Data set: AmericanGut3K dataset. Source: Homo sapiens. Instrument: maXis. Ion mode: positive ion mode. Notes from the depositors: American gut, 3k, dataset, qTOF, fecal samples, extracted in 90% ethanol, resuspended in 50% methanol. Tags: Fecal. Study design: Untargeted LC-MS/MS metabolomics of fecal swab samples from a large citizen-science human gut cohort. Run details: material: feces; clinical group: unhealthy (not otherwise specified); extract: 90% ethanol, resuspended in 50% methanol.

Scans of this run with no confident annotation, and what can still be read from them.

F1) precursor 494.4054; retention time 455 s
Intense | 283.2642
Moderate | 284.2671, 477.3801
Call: Composition C26H56NO7+; not identified further. Much of the strong signal is not assigned to this ion.

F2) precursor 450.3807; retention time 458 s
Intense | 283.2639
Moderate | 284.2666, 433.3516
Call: Composition C24H52NO6+; not identified further. Much of the strong signal is not assigned to this ion.

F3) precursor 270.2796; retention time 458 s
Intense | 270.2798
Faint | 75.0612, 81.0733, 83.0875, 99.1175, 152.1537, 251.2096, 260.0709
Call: Tentative composition C17H36NO+.

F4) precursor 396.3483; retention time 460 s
Intense | 86.0975, 132.1018 [C6H14NO2+], 396.3483 [C24H46NO3+ precursor]
Moderate | 87.0998, 121.1021, 149.1319 [C11H17+], 265.2552, 337.3505, 350.3403 [C23H44NO+ loss of CH2O2]
Faint | 87.0446 [C4H7O2+]
Call: Tentatively the lipid FA 18:1 amide of leucine (C24H45NO3, [M+H]+). This scan alone may not settle the call.

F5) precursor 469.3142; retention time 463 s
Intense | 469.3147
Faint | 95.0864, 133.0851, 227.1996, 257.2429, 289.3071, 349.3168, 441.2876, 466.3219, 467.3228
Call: Tentative composition C26H45O7+. This scan alone may not settle the call.

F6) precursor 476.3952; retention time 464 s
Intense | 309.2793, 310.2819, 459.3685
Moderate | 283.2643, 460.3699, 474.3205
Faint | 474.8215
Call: Composition C26H54NO6+; not identified further. Much of the strong signal is not assigned to this ion.

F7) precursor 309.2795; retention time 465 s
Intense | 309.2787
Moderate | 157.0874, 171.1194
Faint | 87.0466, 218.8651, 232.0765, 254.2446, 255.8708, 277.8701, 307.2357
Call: Tentative composition C20H37O2+. This scan alone may not settle the call.

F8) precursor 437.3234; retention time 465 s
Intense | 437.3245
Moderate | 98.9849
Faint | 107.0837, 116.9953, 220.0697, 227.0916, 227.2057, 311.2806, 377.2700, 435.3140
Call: Tentative composition C24H46NaO5+. Another ion of the same compound would help confirm this.

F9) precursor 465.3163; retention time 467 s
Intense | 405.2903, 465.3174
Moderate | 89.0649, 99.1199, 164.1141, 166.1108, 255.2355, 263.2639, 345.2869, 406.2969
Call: Tentative composition C25H46NaO6+. This scan alone may not settle the call. Much of the strong signal is not assigned to this ion.

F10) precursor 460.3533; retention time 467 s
Intense | 309.2789 [C20H37O2+]
Moderate | 165.0872, 195.1269, 205.1266, 255.2344, 297.2775 [C19H37O2+], 310.2830, 413.3376, 414.3499, 442.3444 [C27H44N3O2+ loss of H2O]
Call: Tentative composition C27H46N3O3+.

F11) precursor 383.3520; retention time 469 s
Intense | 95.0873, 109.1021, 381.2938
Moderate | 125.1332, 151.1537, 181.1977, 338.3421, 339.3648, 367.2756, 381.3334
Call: Tentative composition C24H47O3+.

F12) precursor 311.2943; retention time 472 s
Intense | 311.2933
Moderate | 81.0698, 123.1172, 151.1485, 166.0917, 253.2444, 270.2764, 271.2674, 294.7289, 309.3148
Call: Tentative composition C20H39O2+.

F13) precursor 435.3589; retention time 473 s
Intense | 98.9846 [H4O4P+]
Moderate | 99.0448, 147.0991, 163.0867, 225.1962, 269.7909, 282.2447, 283.2615, 284.2699, 350.1273
Call: Ion C24H52O4P+, likely [M+H]+ of C24H51O4P; structure open. Class: Organic phosphoric acids and derivatives.
Chance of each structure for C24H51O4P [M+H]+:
Tris(2-ethylhexyl)phosphate, CCCCC(CC)COP(=O)(OCC(CC)CCCC)OCC(CC)CCCC (0.35)
didodecyl hydrogen phosphate, CCCCCCCCCCCCOP(=O)(O)OCCCCCCCCCCCC (0.06)
trioctyl phosphate, CCCCCCCCOP(=O)(OCCCCCCCC)OCCCCCCCC (0.05)
tetracosyl dihydrogen phosphate, CCCCCCCCCCCCCCCCCCCCCCCCOP(=O)(O)O (0.03)
other (0.51)

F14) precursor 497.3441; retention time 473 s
Intense | 133.0857, 311.2935 [C20H39O2+], 497.3465 [C26H50NaO7+ precursor]
Moderate | 89.0607, 177.1136, 221.1436, 312.2995, 494.8150, 495.3307
Faint | 227.2034
Call: Tentative composition C26H50NaO7+.

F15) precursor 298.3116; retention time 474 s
Intense | 256.2635 [C16H34NO+ loss of C3H6], 298.3107 [C19H40NO+ precursor]
Moderate | 257.2649
Call: Ion C19H40NO+, likely [M+H]+ of C19H39NO; structure open. Class: Fatty Acyls. This scan alone may not settle the call.

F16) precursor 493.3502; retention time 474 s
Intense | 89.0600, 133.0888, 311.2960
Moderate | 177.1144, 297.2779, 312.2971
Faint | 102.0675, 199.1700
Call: Tentative composition C27H50NaO6+. This scan alone may not settle the call.

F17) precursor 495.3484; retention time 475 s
Intense | 133.0871, 311.2953 [C20H39O2+], 312.2982
Moderate | 89.0614, 177.1130
Call: Tentative composition C32H47O4+. This scan alone may not settle the call.

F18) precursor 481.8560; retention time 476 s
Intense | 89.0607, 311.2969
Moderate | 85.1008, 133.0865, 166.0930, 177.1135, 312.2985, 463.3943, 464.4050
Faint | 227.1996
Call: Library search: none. Formula: undetermined. By mass alone: 85.1008 C6H13+.

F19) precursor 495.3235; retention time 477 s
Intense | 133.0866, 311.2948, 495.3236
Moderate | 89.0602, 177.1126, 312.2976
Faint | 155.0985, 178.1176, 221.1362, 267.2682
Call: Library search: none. Formula: undetermined. By mass alone: 89.0602 C4H9O2+. Possible markers: 89.0602 (polyethylene glycol unit).

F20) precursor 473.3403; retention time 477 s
Intense | 89.0611, 311.2956 [C20H39O2+], 312.2974
Moderate | 133.0859, 177.1112
Call: Tentative composition C28H45N2O4+. This scan alone may not settle the call.

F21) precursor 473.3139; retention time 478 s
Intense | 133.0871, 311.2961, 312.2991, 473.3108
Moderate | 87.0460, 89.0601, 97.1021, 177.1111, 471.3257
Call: Tentative composition C25H45O8+. This scan alone may not settle the call.

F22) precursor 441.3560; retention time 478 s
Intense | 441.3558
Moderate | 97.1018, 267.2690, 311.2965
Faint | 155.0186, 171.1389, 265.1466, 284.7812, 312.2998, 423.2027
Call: Tentative composition C26H49O5+. This scan alone may not settle the call.

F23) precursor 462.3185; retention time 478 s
Intense | 311.2952 [C20H39O2+], 312.3004
Moderate | 83.0874, 109.1030, 123.1116, 133.0840, 145.9157, 239.1441, 313.3090, 351.3221
Call: Tentative composition C27H44NO5+. This scan alone may not settle the call.
Chance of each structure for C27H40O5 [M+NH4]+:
CC1COC2(OC3CC4C5CCC6CC(O)CCC6(C)C5CC(=O)C4(C)C3C2C)C(=O)C1 (0.11)
CC1CCC2(OC1)OC1CC3C4CCC5CC(O)CCC5(C)C4C(=O)C(=O)C3(C)C1C2C (0.09)
Nummularogenin, CC1CCC2(OC1)OC1CC3C4CCC5CC(O)C(=O)CC5(C)C4CC(=O)C3(C)C1C2C (0.05)
CC1COC2(OC3CC4C5CC(=O)C6CC(O)CCC6(C)C5CCC4(C)C3C2C)C(=O)C1 (0.04)
other (0.71)

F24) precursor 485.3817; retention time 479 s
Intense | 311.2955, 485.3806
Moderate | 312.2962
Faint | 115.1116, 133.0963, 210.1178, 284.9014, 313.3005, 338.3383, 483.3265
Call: Tentative composition C28H53O6+. This scan alone may not settle the call.

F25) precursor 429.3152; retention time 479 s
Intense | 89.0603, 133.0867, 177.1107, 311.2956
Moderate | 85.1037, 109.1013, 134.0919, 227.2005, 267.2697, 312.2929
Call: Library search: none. Formula: undetermined. By mass alone: 109.1013 C8H13+, 89.0603 C4H9O2+. Possible markers: 89.0603 (polyethylene glycol unit).

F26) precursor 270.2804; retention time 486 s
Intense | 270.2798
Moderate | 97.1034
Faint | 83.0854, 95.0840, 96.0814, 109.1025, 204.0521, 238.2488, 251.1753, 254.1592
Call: Composition C17H36NO+; not identified further. This scan alone may not settle the call.

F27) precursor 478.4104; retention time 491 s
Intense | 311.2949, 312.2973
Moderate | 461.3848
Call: Composition C26H56NO6+; not identified further. Much of the strong signal is not assigned to this ion.

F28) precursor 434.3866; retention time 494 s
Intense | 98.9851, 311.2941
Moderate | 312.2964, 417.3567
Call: Composition C24H52NO5+; not identified further. Much of the strong signal is not assigned to this ion.

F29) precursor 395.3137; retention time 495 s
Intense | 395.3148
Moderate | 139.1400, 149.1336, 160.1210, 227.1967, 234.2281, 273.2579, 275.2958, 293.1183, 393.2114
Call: Tentative composition C24H43O4+. This scan alone may not settle the call.

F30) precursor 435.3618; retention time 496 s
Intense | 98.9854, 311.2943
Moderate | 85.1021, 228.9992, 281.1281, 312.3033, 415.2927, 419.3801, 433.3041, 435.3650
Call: Tentative composition C24H52O4P+.

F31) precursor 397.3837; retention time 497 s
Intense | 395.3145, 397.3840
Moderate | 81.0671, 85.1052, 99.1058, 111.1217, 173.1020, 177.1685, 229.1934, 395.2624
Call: Tentative composition C29H49+. This scan alone may not settle the call. Much of the strong signal is not assigned to this ion.

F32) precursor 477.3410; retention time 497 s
Intense | 311.2950 [C20H39O2+], 312.3021
Moderate | 133.0860, 177.1136, 178.1162, 188.1063, 191.0919 [C8H15O5+], 283.2614 [C18H35O2+], 340.2113, 461.3846
Call: Tentative composition C25H49O8+. This scan alone may not settle the call.

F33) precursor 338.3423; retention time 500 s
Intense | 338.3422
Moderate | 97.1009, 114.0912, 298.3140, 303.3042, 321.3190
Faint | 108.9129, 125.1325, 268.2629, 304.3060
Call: Composition C22H44NO+; not identified further.

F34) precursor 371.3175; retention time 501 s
Intense | 129.0544 [C6H9O3+], 147.0649 [C6H11O4+]
Moderate | 85.1062, 101.0620, 111.0468, 113.1334, 175.0767, 241.1805 [C14H25O3+], 259.1921, 355.0645
Call: Tentative composition C22H43O4+.
